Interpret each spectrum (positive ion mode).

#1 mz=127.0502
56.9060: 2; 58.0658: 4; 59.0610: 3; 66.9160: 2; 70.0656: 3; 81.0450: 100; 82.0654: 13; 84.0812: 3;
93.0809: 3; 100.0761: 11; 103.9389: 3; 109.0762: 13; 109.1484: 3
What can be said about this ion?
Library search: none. Candidate ion formulas, none certain: C5H7N2O2+ (score 0.54, explains 33%). The first would be C5H6N2O2 as [M+H]+. Mass differences fit CH2O2 to 81.0450. It comes off at 161 s.

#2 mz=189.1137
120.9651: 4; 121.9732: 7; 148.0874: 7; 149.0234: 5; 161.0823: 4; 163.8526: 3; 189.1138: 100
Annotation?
Ion formula probably C10H13N4+. This ion alone may not settle the call. It comes off at 156 s.

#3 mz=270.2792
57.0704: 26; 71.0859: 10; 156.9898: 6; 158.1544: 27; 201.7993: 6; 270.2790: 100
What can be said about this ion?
Likely formula C17H35NO ([M+H]+, ion C17H36NO+). Confidence 0.79. It comes off at 167 s.
Assigned peaks: 57.0704: C4H9+ | 71.0859: C5H11+ | 158.1544: C9H20NO+ | 270.2790: precursor
Structure candidates for C17H35NO [M+H]+, most likely first: 7-methyl-N-octyloctanamide, CCCCCCCCNC(=O)CCCCCC(C)C, p=28% | Capsi-amide, CC(=O)NCCCCCCCCCCCCC(C)C, p=8% | N-octylnonanamide, CCCCCCCCNC(=O)CCCCCCCC, p=7% | something else, p=57%

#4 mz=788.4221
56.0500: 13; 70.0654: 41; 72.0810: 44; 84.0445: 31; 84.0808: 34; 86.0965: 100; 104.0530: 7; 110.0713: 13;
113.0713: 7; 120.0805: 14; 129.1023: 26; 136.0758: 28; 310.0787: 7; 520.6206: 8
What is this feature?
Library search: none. Formula: undetermined. It comes off at 126 s.

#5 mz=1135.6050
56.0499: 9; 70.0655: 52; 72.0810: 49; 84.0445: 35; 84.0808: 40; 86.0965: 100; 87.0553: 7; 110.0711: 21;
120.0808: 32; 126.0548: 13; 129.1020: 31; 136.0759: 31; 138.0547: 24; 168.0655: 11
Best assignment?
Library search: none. Formula: undetermined. It comes off at 128 s.
